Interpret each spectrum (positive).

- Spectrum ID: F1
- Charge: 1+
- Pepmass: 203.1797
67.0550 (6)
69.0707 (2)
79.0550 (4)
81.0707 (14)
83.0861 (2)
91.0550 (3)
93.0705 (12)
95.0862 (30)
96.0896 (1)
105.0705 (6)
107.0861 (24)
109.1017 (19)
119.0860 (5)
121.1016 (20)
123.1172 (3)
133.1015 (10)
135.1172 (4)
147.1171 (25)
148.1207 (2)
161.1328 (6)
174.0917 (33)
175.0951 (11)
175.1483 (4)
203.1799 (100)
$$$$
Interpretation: Composition C15H23+; not identified further. (p = 1.00). Eluted at 17.0 min.
Peak assignments: 203.1799 = C15H23+ precursor; 175.1483 = C13H19+ (loss of C2H4); 161.1328 = C12H17+ (loss of C3H6); 147.1171 = C11H15+ (loss of C4H8); 135.1172 = C10H15+ (loss of C5H8); 133.1015 = C10H13+ (loss of C5H10); 123.1172 = C9H15+ (loss of C6H8); 121.1016 = C9H13+ (loss of C6H10); 119.0860 = C9H11+ (loss of C6H12); 109.1017 = C8H13+ (loss of C7H10); 107.0861 = C8H11+ (loss of C7H12); 105.0705 = C8H9+ (loss of C7H14); 95.0862 = C7H11+; 93.0705 = C7H9+; 91.0550 = C7H7+; 83.0861 = C6H11+; 81.0707 = C6H9+; 79.0550 = C6H7+; 69.0707 = C5H9+; 67.0550 = C5H7+

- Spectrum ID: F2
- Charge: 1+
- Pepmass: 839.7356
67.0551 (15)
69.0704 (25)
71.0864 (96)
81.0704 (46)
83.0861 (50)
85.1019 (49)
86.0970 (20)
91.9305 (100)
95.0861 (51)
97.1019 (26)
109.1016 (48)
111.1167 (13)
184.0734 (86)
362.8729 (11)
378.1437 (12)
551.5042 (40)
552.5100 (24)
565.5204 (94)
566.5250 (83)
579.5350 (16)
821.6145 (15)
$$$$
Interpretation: Small ions: 111.1167 C8H15+, 109.1016 C8H13+, 97.1019 C7H13+, 95.0861 C7H11+, 86.0970 C5H12N+, 85.1019 C6H13+, 83.0861 C6H11+, 81.0704 C6H9+, 71.0864 C5H11+, 69.0704 C5H9+, 67.0551 C5H7+. No confident formula. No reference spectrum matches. Eluted at 17.0 min.

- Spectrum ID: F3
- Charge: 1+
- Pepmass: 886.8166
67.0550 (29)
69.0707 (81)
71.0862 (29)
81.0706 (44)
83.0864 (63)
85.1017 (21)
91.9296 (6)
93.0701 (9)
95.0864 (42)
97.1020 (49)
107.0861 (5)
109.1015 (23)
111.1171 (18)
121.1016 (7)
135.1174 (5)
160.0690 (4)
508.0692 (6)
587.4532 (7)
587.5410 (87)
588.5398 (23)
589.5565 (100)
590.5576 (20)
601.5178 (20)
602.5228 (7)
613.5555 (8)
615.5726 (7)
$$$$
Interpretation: Best ion formula, uncertain: C57H108NO5+. Likely class: Glycerolipids. (p = 0.86). Eluted at 17.0 min.
Peak assignments: 615.5726 = C41H75O3+; 613.5555 = C41H73O3+; 589.5565 = C39H73O3+; 588.5398 = C38H70NO3+; 587.5410 = C39H71O3+; 135.1174 = C10H15+; 121.1016 = C9H13+; 111.1171 = C8H15+; 109.1015 = C8H13+; 107.0861 = C8H11+; 97.1020 = C7H13+; 95.0864 = C7H11+; 93.0701 = C7H9+; 85.1017 = C6H13+; 83.0864 = C6H11+; 81.0706 = C6H9+; 71.0862 = C5H11+; 69.0707 = C5H9+; 67.0550 = C5H7+

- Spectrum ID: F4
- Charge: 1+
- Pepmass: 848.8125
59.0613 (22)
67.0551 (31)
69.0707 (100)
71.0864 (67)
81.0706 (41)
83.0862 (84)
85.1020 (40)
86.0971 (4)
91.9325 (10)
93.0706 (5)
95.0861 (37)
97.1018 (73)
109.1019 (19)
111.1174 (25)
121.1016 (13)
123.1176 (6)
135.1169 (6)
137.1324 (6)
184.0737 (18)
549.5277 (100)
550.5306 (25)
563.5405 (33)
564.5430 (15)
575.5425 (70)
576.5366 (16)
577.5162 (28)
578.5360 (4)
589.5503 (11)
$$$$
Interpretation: Best ion formula, uncertain: C54H106NO5+. (p = 0.52). Eluted at 17.1 min.
Peak assignments: 576.5366 = C37H70NO3+; 575.5425 = C38H71O3+; 563.5405 = C37H71O3+; 549.5277 = C36H69O3+; 137.1324 = C10H17+; 135.1169 = C10H15+; 123.1176 = C9H15+; 121.1016 = C9H13+; 111.1174 = C8H15+; 109.1019 = C8H13+; 97.1018 = C7H13+; 95.0861 = C7H11+; 93.0706 = C7H9+; 85.1020 = C6H13+; 83.0862 = C6H11+; 81.0706 = C6H9+; 71.0864 = C5H11+; 69.0707 = C5H9+; 67.0551 = C5H7+

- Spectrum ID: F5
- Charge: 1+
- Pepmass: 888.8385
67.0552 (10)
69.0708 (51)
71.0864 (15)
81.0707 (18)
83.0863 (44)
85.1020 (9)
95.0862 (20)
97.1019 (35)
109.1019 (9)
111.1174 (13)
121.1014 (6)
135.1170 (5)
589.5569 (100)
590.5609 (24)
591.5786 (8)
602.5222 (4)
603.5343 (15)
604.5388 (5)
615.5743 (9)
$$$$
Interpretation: Best ion formula, uncertain: C57H110NO5+. Eluted at 17.2 min.
Peak assignments: 615.5743 = C41H75O3+; 603.5343 = C39H71O4+; 589.5569 = C39H73O3+; 135.1170 = C10H15+; 121.1014 = C9H13+; 111.1174 = C8H15+; 109.1019 = C8H13+; 97.1019 = C7H13+; 95.0862 = C7H11+; 85.1020 = C6H13+; 83.0863 = C6H11+; 81.0707 = C6H9+; 71.0864 = C5H11+; 69.0708 = C5H9+; 67.0552 = C5H7+

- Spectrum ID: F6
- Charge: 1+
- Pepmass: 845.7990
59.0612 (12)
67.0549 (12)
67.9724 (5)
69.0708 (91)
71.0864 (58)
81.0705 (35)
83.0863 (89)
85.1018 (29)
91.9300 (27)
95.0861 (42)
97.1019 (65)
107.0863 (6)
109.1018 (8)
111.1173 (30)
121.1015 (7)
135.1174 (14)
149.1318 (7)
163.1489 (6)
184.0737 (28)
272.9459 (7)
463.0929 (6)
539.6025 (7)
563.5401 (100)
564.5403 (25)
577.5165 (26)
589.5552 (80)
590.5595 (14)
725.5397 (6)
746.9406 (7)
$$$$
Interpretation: Best ion formula, uncertain: C55H105O5+. (p = 0.71). Eluted at 17.3 min.
Peak assignments: 589.5552 = C39H73O3+; 563.5401 = C37H71O3+; 163.1489 = C12H19+; 135.1174 = C10H15+; 121.1015 = C9H13+; 111.1173 = C8H15+; 109.1018 = C8H13+; 107.0863 = C8H11+; 97.1019 = C7H13+; 95.0861 = C7H11+; 85.1018 = C6H13+; 83.0863 = C6H11+; 81.0705 = C6H9+; 71.0864 = C5H11+; 69.0708 = C5H9+; 67.0549 = C5H7+

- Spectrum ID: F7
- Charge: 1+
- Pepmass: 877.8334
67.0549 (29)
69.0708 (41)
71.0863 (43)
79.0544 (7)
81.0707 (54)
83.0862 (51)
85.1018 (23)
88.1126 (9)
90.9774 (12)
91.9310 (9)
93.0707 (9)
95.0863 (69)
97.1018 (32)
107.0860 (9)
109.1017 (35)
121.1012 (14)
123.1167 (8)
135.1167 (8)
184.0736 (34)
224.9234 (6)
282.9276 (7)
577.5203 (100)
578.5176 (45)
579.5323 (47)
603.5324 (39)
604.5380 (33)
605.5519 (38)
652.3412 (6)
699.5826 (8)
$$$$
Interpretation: Small ions: 121.1012 C9H13+, 109.1017 C8H13+, 107.0860 C8H11+, 97.1018 C7H13+, 95.0863 C7H11+, 93.0707 C7H9+, 88.1126 C5H14N+, 85.1018 C6H13+, 83.0862 C6H11+, 81.0707 C6H9+, 79.0544 C6H7+, 71.0863 C5H11+, 69.0708 C5H9+, 67.0549 C5H7+. No confident formula. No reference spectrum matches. Eluted at 17.3 min.

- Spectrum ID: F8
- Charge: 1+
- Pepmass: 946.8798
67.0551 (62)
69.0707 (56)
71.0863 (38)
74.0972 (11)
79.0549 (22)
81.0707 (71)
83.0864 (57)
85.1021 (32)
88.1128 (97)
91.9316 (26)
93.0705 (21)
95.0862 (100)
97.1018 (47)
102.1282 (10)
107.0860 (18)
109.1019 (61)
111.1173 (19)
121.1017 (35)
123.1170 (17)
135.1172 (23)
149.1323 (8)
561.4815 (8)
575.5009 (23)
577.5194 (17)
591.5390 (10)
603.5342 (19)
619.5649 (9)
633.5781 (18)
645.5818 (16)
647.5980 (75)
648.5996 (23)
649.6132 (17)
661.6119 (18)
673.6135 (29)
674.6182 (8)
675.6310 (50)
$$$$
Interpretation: Best ion formula, uncertain: C60H116NO6+. (p = 0.80). Eluted at 17.5 min.
Peak assignments: 675.6310 = C44H83O4+; 673.6135 = C44H81O4+; 661.6119 = C43H81O4+; 649.6132 = C42H81O4+; 647.5980 = C42H79O4+; 645.5818 = C42H77O4+; 603.5342 = C39H71O4+; 591.5390 = C38H71O4+; 577.5194 = C37H69O4+; 149.1323 = C11H17+; 135.1172 = C10H15+; 123.1170 = C9H15+; 121.1017 = C9H13+; 111.1173 = C8H15+; 109.1019 = C8H13+; 107.0860 = C8H11+; 97.1018 = C7H13+; 95.0862 = C7H11+; 93.0705 = C7H9+; 85.1021 = C6H13+; 83.0864 = C6H11+; 81.0707 = C6H9+; 79.0549 = C6H7+; 71.0863 = C5H11+; 69.0707 = C5H9+; 67.0551 = C5H7+

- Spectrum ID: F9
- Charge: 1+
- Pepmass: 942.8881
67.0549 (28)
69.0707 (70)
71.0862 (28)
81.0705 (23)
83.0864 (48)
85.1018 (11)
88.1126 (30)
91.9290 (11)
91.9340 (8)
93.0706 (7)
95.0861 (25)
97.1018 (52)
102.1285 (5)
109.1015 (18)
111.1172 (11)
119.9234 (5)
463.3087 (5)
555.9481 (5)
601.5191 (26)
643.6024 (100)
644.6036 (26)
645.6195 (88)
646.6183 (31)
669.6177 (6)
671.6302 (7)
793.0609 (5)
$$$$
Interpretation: Best ion formula, uncertain: C61H116NO5+. This ion alone may not settle the call. (p = 0.54). Eluted at 17.5 min.
Peak assignments: 669.6177 = C45H81O3+; 646.6183 = C42H80NO3+; 645.6195 = C43H81O3+; 643.6024 = C43H79O3+; 601.5191 = C39H69O4+; 111.1172 = C8H15+; 109.1015 = C8H13+; 102.1285 = C6H16N+; 97.1018 = C7H13+; 95.0861 = C7H11+; 93.0706 = C7H9+; 88.1126 = C5H14N+; 85.1018 = C6H13+; 83.0864 = C6H11+; 81.0705 = C6H9+; 71.0862 = C5H11+; 69.0707 = C5H9+; 67.0549 = C5H7+

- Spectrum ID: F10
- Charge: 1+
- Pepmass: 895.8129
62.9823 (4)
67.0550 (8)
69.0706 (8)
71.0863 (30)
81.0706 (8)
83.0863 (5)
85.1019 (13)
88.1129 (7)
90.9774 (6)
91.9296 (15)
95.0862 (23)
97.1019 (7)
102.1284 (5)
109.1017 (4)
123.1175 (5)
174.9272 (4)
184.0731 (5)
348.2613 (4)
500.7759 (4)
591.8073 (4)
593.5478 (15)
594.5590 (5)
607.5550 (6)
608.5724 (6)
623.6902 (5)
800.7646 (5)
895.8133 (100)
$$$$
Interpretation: Best ion formula, uncertain: C57H108NaO5+. Eluted at 17.6 min.
Peak assignments: 895.8133 = C57H108NaO5+ precursor; 593.5478 = C36H74NaO4+; 123.1175 = C9H15+; 109.1017 = C8H13+; 97.1019 = C7H13+; 95.0862 = C7H11+; 85.1019 = C6H13+; 83.0863 = C6H11+; 81.0706 = C6H9+; 71.0863 = C5H11+; 69.0706 = C5H9+; 67.0550 = C5H7+

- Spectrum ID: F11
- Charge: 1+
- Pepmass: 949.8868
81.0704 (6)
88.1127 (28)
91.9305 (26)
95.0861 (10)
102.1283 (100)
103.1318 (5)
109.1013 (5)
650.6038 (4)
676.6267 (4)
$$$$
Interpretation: Best ion formula, uncertain: C59H117N2O6+. This ion alone may not settle the call. (p = 0.89). Eluted at 17.6 min.
Peak assignments: 676.6267 = C43H82NO4+; 109.1013 = C8H13+; 102.1283 = C6H16N+; 95.0861 = C7H11+; 88.1127 = C5H14N+; 81.0704 = C6H9+

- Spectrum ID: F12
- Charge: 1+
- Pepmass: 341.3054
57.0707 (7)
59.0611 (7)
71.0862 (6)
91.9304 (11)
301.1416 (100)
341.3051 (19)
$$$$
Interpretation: Composition C21H41O3+; not identified further. Much of the strong signal is not assigned to this ion. Eluted at 18.6 min.

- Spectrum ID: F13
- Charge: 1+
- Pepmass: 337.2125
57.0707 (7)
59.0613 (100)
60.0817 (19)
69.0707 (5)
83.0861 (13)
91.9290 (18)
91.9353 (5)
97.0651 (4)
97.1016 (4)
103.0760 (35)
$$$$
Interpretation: Candidate ion formulas, none certain: C18H29N2O4+ (78% of fragment height). If right, neutral C18H28N2O4, [M+H]+. If C18H29N2O4+: fragments: 103.0760 C5H11O2+, 97.1016 C7H13+, 97.0651 C6H9O+, 83.0861 C6H11+, 69.0707 C5H9+, 60.0817 C3H10N+, 59.0613 C2H7N2+, 57.0707 C4H9+. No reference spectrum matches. Eluted at 19.0 min.

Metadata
Organism or sample type: Homo sapiens
MS platform: Q-Exactive
Preparation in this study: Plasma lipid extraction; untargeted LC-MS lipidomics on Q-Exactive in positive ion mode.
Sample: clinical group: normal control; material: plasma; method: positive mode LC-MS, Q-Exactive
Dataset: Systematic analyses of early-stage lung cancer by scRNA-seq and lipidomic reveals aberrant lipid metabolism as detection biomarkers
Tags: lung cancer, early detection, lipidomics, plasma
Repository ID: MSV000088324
